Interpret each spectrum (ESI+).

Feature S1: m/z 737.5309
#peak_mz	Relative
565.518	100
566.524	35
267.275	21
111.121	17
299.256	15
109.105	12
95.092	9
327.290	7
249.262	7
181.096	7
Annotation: C39H78O10P+; most likely C39H77O10P as [M+H]+. No structure assigned. Likely class: Glycerophospholipids. (p = 0.75). Eluted at 449 s.
Fragment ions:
299.256 C18H35O3+
327.290 C20H39O3+
565.518 C36H69O4+

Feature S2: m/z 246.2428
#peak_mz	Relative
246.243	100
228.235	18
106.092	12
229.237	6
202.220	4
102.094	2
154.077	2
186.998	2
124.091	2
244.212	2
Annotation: Ion formula C14H32NO2+; adduct and structure open. This scan alone may not settle the call. Eluted at 253 s.

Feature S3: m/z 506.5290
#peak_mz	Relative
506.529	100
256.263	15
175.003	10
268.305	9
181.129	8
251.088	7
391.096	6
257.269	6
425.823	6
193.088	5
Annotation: Ion formula probably C34H68NO+. Eluted at 499 s.

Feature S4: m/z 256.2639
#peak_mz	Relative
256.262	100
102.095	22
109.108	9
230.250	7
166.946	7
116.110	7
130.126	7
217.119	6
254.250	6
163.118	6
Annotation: Ion formula probably C16H34NO+. This scan alone may not settle the call. Eluted at 433 s.

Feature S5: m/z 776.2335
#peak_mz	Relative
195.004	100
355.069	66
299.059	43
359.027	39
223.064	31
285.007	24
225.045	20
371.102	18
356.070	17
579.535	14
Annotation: Likely siloxane background ion. This scan alone may not settle the call. (p = 0.93). Eluted at 540 s.

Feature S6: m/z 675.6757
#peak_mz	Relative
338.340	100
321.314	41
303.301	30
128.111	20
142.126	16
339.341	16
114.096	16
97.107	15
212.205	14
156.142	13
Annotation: Tentatively the lipid FA 22:1 amide (C22H43NO, [2M+H]+). Another ion of the same compound would help confirm this. (p = 0.64). Eluted at 507 s.
Fragment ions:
303.301 C17H39N2O2+
321.314 C22H41O+
338.340 C22H44NO+

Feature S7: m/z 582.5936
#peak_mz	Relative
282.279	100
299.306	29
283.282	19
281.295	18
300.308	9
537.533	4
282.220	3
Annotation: Likely N-[2-(hexadecanoylamino)ethyl]octadecanamide, CCCCCCCCCCCCCCCCCC(=O)NCCNC(=O)CCCCCCCCCCCCCCC or a close isomer (C36H72N2O2, [M+NH4]+). (p = 0.70). Eluted at 627 s.
Fragment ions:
281.295 C18H37N2+
282.279 C18H36NO+
299.306 C18H39N2O+
Chance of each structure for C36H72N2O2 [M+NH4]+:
N-[2-(hexadecanoylamino)ethyl]octadecanamide, CCCCCCCCCCCCCCCCCC(=O)NCCNC(=O)CCCCCCCCCCCCCCC 70%
other 30%

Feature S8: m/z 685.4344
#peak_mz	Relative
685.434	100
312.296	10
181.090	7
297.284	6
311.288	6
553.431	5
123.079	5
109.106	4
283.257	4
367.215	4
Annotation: Ion formula probably C42H63NaO4P+. Another ion of the same compound would help confirm this. Eluted at 612 s.

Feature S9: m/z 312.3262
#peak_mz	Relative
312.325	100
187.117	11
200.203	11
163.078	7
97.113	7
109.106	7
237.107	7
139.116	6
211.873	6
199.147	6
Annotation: Ion formula C20H42NO+; adduct and structure open. This scan alone may not settle the call. Eluted at 504 s.

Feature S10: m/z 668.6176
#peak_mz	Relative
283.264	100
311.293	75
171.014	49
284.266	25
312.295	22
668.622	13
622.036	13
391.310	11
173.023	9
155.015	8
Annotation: Ion formula probably C41H82NO5+. (p = 0.64). Eluted at 486 s.
Fragment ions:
283.264 C18H35O2+
311.293 C20H39O2+
668.622 C41H82NO5+ (precursor)

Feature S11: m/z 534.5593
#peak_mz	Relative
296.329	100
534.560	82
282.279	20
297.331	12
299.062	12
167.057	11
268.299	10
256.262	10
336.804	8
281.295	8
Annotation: Ion formula probably C36H72NO+. (p = 0.60). Eluted at 576 s.
Fragment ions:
256.262 C16H34NO+
268.299 C18H38N+
282.279 C18H36NO+
296.329 C20H42N+
534.560 C36H72NO+ (precursor)
Chance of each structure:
12-hydroxy-N-octadecyloctadecanamide, CCCCCCCCCCCCCCCCCCNC(=O)CCCCCCCCCCC(O)CCCCCC as [M+H-H2O]+ 8%
N-octadecyloctadec-9-enamide, CCCCCCCCC=CCCCCCCCC(=O)NCCCCCCCCCCCCCCCCCC as [M+H]+ 8%
N-[(Z)-octadec-9-enyl]octadecanamide, CCCCCCCCC=CCCCCCCCCNC(=O)CCCCCCCCCCCCCCCCC as [M+H]+ 6%
N-[(E,3S,4R)-4-methylnonadec-5-en-3-yl]hexadecanamide, CCCCCCCCCCCCCC=CC(C)C(CC)NC(=O)CCCCCCCCCCCCCCC as [M+H]+ 3%
other 75%

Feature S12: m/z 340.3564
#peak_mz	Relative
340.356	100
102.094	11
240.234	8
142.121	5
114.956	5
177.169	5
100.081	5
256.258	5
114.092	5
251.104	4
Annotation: Ion formula probably C22H46NO+. This scan alone may not settle the call. Eluted at 537 s.

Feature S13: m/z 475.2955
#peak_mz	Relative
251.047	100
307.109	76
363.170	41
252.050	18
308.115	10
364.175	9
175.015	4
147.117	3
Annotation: C28H44O4P+; most likely C28H43O4P as [M+H]+. No structure assigned. Likely class: Organic phosphoric acids and derivatives. (p = 0.89). Eluted at 435 s.
Fragment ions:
251.047 C12H12O4P+
307.109 C16H20O4P+
Chance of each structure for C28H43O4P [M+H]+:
bis(2,4-ditert-butylphenyl) hydrogen phosphate, CC(C)(C)c1ccc(OP(=O)(O)Oc2ccc(C(C)(C)C)cc2C(C)(C)C)c(C(C)(C)C)c1 30%
bis(2,6-ditert-butylphenyl) hydrogen phosphate, CC(C)(C)c1cccc(C(C)(C)C)c1OP(=O)(O)Oc1c(C(C)(C)C)cccc1C(C)(C)C 7%
CC(C)(C)CC(C)(C)c1ccc(OP(=O)(O)Oc2ccc(C(C)(C)CC(C)(C)C)cc2)cc1 4%
bis(3,5-ditert-butylphenyl) hydrogen phosphate, CC(C)(C)c1cc(OP(=O)(O)Oc2cc(C(C)(C)C)cc(C(C)(C)C)c2)cc(C(C)(C)C)c1 3%
other 56%

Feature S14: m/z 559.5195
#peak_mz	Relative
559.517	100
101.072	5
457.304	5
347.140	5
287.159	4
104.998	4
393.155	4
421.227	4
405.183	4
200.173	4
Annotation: Ion formula C34H68N2NaO2+; adduct and structure open. Another ion of the same compound would help confirm this. Eluted at 621 s.

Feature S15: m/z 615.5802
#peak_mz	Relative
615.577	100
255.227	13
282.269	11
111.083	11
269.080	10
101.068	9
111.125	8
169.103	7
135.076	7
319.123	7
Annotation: Ion formula C38H76N2NaO2+; adduct and structure open. Another ion of the same compound would help confirm this. Eluted at 573 s.

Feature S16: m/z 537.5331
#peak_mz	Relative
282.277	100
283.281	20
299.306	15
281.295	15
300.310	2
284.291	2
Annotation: Tentatively N-[2-(hexadecanoylamino)ethyl]hexadecanamide, CCCCCCCCCCCCCCCC(=O)NCCNC(=O)CCCCCCCCCCCCCCC or a related isomer (C34H68N2O2, [M+H]+). Likely class: Fatty Acyls. (p = 0.68). Eluted at 625 s.
Fragment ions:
281.295 C18H37N2+
282.277 C18H36NO+
299.306 C18H39N2O+
Chance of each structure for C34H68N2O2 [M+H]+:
N-[2-(hexadecanoylamino)ethyl]hexadecanamide, CCCCCCCCCCCCCCCC(=O)NCCNC(=O)CCCCCCCCCCCCCCC 68%
other 32%

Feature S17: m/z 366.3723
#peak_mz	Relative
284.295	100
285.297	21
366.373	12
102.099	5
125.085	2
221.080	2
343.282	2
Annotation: C24H48NO+; most likely C24H47NO as [M+H]+. No structure assigned. This scan alone may not settle the call. (p = 0.84). Eluted at 527 s.
Fragment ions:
284.295 C18H38NO+ (C6H10 lost)
366.373 C24H48NO+ (precursor)
Chance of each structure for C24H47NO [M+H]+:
N-cyclohexyloctadecanamide, CCCCCCCCCCCCCCCCCC(=O)NC1CCCCC1 23%
other 77%

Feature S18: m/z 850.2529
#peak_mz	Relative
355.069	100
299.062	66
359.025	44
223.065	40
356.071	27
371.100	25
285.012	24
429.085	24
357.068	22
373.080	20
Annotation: Likely siloxane background ion. (p = 0.95). Eluted at 564 s.

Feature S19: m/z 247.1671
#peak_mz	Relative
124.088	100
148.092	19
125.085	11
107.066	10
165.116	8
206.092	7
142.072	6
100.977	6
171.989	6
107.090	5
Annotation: Ion formula probably C12H19N6+. The call may need more than this one scan. (p = 0.64). Eluted at 466 s.
Fragment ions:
124.088 C6H10N3+

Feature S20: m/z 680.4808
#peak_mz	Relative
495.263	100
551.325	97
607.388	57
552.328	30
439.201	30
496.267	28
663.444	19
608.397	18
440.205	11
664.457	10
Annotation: Likely Tris(2,4-di-tert-butylphenyl)phosphate, CC(C)(C)c1ccc(OP(=O)(Oc2ccc(C(C)(C)C)cc2C(C)(C)C)Oc2ccc(C(C)(C)C)cc2C(C)(C)C)c(C(C)(C)C)c1 (C42H63O4P, [M+NH4]+). Likely class: Organic phosphoric acids and derivatives. (p = 0.76). Eluted at 617 s.
Fragment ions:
439.201 C26H32O4P+
495.263 C30H40O4P+
551.325 C34H48O4P+
607.388 C38H56O4P+ (C4H11N lost)
Chance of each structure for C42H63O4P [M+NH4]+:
Tris(2,4-di-tert-butylphenyl)phosphate, CC(C)(C)c1ccc(OP(=O)(Oc2ccc(C(C)(C)C)cc2C(C)(C)C)Oc2ccc(C(C)(C)C)cc2C(C)(C)C)c(C(C)(C)C)c1 76%
other 24%

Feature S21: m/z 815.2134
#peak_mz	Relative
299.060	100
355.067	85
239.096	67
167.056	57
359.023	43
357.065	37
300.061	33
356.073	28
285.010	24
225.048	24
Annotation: Likely siloxane background ion. (p = 0.95). Eluted at 567 s.

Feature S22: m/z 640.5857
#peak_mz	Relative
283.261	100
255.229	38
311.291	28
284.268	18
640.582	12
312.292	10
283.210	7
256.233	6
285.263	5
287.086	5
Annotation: Ion formula probably C39H78NO5+. This scan alone may not settle the call. Eluted at 680 s.

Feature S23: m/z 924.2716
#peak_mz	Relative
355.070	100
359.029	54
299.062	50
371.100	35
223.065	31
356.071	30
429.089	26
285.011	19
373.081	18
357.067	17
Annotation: Likely siloxane background ion. (p = 0.95). Eluted at 593 s.

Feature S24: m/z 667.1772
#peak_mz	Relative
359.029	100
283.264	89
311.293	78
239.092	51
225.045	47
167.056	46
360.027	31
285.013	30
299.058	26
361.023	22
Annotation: Likely siloxane background ion. This scan alone may not settle the call. (p = 0.93). Eluted at 520 s.

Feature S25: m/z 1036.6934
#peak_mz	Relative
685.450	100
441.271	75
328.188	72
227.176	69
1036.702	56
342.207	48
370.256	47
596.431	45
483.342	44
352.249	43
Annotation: Tentatively CCCCCCCCCCCCC1CC(=O)NC(CCC(=O)O)C(=O)NC(CC(C)C)C(=O)NC(CC(C)C)C(=O)NC(C(C)C)C(=O)NC(CC(=O)O)C(=O)NC(CC(C)C)C(=O)NC(CC(C)C)C(=O)O1 or a related isomer (C53H93N7O13, [M+H]+). This scan alone may not settle the call. (p = 0.50). Eluted at 469 s.
Fragment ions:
227.176 C12H23N2O2+
1036.702 C53H94N7O13+ (precursor)
Chance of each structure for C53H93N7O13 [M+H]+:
CC(C)CCCCCCCCCCC1OC(=O)C(CC(C)C)NC(=O)C(CC(C)C)NC(=O)C(CC(=O)O)NC(=O)C(C(C)C)NC(=O)C(CC(C)C)NC(=O)C(CC(C)C)NC(=O)C(CCC(=O)O)NC1=O 9%
Surfactin C, CC(C)CCCCCCCCCC1CC(O)=NC(CCC(=O)O)C(O)=NC(CC(C)C)C(O)=NC(CC(C)C)C(O)=NC(C(C)C)C(O)=NC(CC(=O)O)C(O)=NC(CC(C)C)C(O)=NC(CC(C)C)C(=O)O1 5%
CCCCCCCCCCCCC1CC(=O)NC(CCC(=O)O)C(=O)NC(CC(C)C)C(=O)NC(CC(C)C)C(=O)NC(C(C)C)C(=O)NC(CC(=O)O)C(=O)NC(CC(C)C)C(=O)NC(CC(C)C)C(=O)O1 4%
other 82%

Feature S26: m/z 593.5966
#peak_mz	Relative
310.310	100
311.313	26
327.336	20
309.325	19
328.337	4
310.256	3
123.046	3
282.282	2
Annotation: Likely CCCCCCCCCCCCCCCCCC(=O)NCCNC(=O)CCCCCCCCCCCCCCCCC or a close isomer (C38H76N2O2, [M+H]+). Likely class: Fatty Acyls. (p = 0.75). Eluted at 576 s.
Fragment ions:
309.325 C20H41N2+
310.310 C20H40NO+
327.336 C20H43N2O+
Chance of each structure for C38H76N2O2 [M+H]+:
CCCCCCCCCCCCCCCCCC(=O)NCCNC(=O)CCCCCCCCCCCCCCCCC 75%
other 25%

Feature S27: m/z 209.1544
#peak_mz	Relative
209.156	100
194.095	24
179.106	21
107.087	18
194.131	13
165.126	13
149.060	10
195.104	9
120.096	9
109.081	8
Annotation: Low-mass fragments fit 107.087 C8H11+. Eluted at 359 s.

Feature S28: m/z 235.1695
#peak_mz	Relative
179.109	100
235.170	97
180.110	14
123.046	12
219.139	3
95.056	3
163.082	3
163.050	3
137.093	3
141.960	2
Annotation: Likely 3,5-Ditert-butyl-4-hydroxybenzaldehyde, CC(C)(C)c1cc(C=O)cc(C(C)(C)C)c1O (C15H22O2, [M+H]+). This scan alone may not settle the call. (p = 0.74). Eluted at 364 s.
Fragment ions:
179.109 C11H15O2+ (piece *c1cc(C=O)cc(C(C)(C)C)c1O)
235.170 C15H23O2+ (precursor)
Chance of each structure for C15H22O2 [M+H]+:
3,5-Ditert-butyl-4-hydroxybenzaldehyde, CC(C)(C)c1cc(C=O)cc(C(C)(C)C)c1O 74%
3,5-Di-tert-butylsalicylaldehyde, CC(C)(C)c1cc(C=O)c(O)c(C(C)(C)C)c1 11%
other 15%

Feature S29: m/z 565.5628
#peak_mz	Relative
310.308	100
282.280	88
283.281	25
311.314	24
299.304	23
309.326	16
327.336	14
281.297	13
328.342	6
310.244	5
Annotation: Ion formula C36H73N2O2+; adduct and structure open. This scan alone may not settle the call. Eluted at 688 s.

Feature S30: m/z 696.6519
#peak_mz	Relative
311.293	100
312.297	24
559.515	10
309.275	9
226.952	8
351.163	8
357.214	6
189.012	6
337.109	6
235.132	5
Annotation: Ion formula probably C43H86NO5+. (p = 0.60). Eluted at 676 s.
Fragment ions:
235.132 C14H19O3+
311.293 C20H39O2+
Chance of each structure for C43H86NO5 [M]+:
2-hydroxyethyl-methyl-bis(2-octadecanoyloxyethyl)azanium, CCCCCCCCCCCCCCCCCC(=O)OCC[N+](C)(CCO)CCOC(=O)CCCCCCCCCCCCCCCCC 14%
other 86%

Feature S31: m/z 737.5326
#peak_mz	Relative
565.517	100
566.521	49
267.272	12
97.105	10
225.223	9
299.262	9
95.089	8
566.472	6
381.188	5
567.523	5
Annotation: C39H78O10P+; most likely C39H77O10P as [M+H]+. No structure assigned. Likely class: Glycerophospholipids. (p = 0.75). Eluted at 480 s.
Fragment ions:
225.223 C15H29O+

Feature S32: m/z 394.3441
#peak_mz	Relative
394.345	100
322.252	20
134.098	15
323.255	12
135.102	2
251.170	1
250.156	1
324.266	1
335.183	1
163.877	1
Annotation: Tentatively DODPA, CC(C)(C)CC(C)(C)c1ccc(Nc2ccc(C(C)(C)CC(C)(C)C)cc2)cc1 (C28H43N, [M+H]+). This scan alone may not settle the call. (p = 0.64). Eluted at 541 s.
Fragment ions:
134.098 C9H12N+
322.252 C23H32N+ (C5H12 lost)
394.345 C28H44N+ (precursor)
Chance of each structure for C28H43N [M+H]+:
DODPA, CC(C)(C)CC(C)(C)c1ccc(Nc2ccc(C(C)(C)CC(C)(C)C)cc2)cc1 64%
other 36%

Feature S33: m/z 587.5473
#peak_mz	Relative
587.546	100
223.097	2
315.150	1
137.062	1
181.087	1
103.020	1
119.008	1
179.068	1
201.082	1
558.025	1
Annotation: Ion formula C36H72N2NaO2+; adduct and structure open. Another ion of the same compound would help confirm this. Eluted at 687 s.

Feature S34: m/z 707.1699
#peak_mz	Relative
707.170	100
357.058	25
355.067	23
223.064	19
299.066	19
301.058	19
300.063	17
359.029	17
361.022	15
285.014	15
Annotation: Likely siloxane background ion. This scan alone may not settle the call. (p = 0.93). Eluted at 518 s.

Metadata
Instrument: maXis
This injection: run type: blank
Dataset: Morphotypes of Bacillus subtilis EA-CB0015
Keywords: Bacillus subtilis, Morphotype B. subtilis
